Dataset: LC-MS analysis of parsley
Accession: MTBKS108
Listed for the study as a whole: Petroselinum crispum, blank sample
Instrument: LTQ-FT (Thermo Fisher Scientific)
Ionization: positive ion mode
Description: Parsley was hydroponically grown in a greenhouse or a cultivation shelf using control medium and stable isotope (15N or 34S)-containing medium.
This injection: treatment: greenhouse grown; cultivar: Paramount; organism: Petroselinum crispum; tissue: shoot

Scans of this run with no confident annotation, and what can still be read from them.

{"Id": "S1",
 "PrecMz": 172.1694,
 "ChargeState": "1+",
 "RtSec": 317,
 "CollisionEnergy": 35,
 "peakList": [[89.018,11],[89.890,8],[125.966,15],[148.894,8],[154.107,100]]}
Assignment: Best ion formula, uncertain: C10H22NO+. Much of the strong signal is not assigned to this ion.

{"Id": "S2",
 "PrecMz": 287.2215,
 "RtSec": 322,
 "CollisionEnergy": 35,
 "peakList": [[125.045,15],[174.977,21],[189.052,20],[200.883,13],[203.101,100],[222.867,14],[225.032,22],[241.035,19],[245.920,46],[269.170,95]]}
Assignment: Best ion formula, uncertain: C16H31O4+. Much of the strong signal is not assigned to this ion.

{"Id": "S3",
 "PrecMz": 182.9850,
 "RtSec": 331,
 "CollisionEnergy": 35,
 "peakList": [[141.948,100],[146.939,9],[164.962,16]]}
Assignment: Reads as inorganic or metal-containing ion. The spectrum may be mixed.

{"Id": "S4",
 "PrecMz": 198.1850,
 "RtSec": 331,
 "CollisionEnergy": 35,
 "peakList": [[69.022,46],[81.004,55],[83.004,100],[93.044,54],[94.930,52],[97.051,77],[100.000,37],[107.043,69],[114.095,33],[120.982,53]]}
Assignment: Best ion formula, uncertain: C12H24NO+. Much of the strong signal is not assigned to this ion.

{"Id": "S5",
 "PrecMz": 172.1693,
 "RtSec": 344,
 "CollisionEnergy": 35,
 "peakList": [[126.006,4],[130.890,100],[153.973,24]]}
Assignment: Best ion formula, uncertain: C10H22NO+. A better scan would help confirm this. Much of the strong signal is not assigned to this ion.

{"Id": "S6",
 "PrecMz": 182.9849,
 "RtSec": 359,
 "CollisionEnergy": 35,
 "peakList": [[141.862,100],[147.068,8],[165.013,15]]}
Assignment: Reads as inorganic or metal-containing ion. A better scan would help confirm this. The spectrum may be mixed.

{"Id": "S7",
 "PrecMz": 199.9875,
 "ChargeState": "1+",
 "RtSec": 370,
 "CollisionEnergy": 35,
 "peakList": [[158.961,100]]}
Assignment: Reads as inorganic or metal-containing ion.

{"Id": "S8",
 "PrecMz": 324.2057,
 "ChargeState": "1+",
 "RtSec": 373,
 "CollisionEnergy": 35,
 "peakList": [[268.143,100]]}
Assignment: Best ion formula, uncertain: C20H26N3O+. A better scan would help confirm this.

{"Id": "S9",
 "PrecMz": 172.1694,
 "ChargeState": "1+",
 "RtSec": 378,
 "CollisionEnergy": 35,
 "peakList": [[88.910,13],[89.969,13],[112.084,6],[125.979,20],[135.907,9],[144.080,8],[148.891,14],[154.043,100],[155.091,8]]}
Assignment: Best ion formula, uncertain: C10H22NO+. Much of the strong signal is not assigned to this ion.

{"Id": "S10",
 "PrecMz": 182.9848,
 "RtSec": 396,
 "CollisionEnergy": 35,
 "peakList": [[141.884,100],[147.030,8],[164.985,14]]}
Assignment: Reads as inorganic or metal-containing ion. The spectrum may be mixed.

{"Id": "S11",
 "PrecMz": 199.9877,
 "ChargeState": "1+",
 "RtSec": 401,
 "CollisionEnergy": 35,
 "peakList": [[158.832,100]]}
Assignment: Reads as inorganic or metal-containing ion. A better scan would help confirm this.

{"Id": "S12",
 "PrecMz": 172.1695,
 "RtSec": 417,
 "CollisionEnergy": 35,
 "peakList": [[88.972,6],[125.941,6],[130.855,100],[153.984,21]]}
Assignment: Composition C10H22NO+; not identified further. Much of the strong signal is not assigned to this ion.

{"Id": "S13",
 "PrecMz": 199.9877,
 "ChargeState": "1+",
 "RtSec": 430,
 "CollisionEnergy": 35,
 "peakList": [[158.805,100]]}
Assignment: Reads as inorganic or metal-containing ion. A better scan would help confirm this.

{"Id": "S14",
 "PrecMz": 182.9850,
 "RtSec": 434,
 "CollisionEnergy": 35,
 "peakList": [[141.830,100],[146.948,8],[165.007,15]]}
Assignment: Reads as inorganic or metal-containing ion. The spectrum may be mixed.

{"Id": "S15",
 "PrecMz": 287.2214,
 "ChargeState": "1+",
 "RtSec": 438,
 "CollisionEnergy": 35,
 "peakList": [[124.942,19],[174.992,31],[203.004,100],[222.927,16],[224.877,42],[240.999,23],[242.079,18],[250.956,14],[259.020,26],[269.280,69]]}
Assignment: Best ion formula, uncertain: C16H31O4+. Much of the strong signal is not assigned to this ion.

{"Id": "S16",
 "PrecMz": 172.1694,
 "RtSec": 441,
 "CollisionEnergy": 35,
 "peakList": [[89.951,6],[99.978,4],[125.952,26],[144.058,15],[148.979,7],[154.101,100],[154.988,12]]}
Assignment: Best ion formula, uncertain: C10H22NO+. Much of the strong signal is not assigned to this ion.

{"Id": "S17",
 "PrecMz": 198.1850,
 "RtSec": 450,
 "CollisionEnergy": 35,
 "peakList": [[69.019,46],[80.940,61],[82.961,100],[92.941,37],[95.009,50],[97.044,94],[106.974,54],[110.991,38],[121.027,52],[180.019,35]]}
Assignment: Best ion formula, uncertain: C12H24NO+. Much of the strong signal is not assigned to this ion.

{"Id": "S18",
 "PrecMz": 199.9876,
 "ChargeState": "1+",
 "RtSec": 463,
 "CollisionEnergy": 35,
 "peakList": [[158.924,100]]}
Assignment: Reads as inorganic or metal-containing ion.

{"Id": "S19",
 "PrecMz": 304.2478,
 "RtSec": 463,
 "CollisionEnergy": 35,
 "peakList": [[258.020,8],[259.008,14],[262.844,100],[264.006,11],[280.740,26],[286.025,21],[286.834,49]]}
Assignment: Best ion formula, uncertain: C16H34NO4+. Another ion of the same compound would help confirm this. Much of the strong signal is not assigned to this ion.

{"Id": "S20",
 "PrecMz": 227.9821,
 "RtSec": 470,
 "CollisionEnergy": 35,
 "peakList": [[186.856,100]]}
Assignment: Reads as inorganic or metal-containing ion.

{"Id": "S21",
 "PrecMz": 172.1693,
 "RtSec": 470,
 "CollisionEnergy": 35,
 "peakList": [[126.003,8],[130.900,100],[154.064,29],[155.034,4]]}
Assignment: Best ion formula, uncertain: C10H22NO+. A better scan would help confirm this. Much of the strong signal is not assigned to this ion.

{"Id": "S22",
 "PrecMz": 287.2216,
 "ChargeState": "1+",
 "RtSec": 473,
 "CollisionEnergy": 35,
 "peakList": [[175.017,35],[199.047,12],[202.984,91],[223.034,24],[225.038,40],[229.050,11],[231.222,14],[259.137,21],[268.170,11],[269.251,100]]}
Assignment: Best ion formula, uncertain: C16H31O4+. A better scan would help confirm this. Much of the strong signal is not assigned to this ion.

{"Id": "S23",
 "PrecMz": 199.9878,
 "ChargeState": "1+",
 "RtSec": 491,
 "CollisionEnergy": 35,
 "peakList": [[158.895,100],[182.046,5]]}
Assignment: Reads as inorganic or metal-containing ion. A better scan would help confirm this.

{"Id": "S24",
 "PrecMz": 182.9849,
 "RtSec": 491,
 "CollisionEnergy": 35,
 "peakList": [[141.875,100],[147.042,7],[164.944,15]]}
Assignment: Reads as inorganic or metal-containing ion. The spectrum may be mixed.

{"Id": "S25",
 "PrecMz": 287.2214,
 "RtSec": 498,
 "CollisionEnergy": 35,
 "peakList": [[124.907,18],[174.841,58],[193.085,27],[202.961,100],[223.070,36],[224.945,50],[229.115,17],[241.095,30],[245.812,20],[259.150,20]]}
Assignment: Best ion formula, uncertain: C16H31O4+. A better scan would help confirm this. Much of the strong signal is not assigned to this ion.

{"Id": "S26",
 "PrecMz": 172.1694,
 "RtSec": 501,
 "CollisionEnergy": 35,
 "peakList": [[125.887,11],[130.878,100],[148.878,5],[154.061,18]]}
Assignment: Best ion formula, uncertain: C10H22NO+. Much of the strong signal is not assigned to this ion.

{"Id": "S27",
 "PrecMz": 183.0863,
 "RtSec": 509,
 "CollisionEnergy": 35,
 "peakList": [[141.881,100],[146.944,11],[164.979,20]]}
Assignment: Best ion formula, uncertain: C6H15O6+. Much of the strong signal is not assigned to this ion.

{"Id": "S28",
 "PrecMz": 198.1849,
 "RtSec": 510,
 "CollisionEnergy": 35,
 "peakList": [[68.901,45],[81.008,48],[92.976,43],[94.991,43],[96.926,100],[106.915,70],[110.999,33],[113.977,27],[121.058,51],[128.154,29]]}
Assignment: Best ion formula, uncertain: C12H24NO+. Much of the strong signal is not assigned to this ion.

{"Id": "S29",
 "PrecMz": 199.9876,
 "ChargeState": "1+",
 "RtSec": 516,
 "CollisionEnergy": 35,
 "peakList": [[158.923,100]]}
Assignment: Reads as inorganic or metal-containing ion. A better scan would help confirm this.

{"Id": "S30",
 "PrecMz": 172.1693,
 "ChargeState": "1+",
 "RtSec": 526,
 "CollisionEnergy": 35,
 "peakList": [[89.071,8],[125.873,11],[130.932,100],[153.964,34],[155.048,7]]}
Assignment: Best ion formula, uncertain: C10H22NO+. Much of the strong signal is not assigned to this ion.

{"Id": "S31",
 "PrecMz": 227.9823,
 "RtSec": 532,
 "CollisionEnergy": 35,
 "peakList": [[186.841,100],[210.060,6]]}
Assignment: Reads as inorganic or metal-containing ion. A better scan would help confirm this.

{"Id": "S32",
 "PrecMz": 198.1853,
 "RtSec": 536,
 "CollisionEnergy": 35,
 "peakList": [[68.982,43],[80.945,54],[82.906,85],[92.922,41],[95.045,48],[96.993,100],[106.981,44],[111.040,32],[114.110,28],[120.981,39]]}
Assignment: Best ion formula, uncertain: C12H24NO+. Much of the strong signal is not assigned to this ion.

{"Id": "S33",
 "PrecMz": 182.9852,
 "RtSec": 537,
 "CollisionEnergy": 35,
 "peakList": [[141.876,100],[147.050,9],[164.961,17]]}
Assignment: Reads as inorganic or metal-containing ion. The spectrum may be mixed.

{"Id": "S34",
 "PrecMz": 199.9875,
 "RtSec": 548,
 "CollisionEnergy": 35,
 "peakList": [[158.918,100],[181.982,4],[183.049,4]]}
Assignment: Reads as inorganic or metal-containing ion. A better scan would help confirm this.
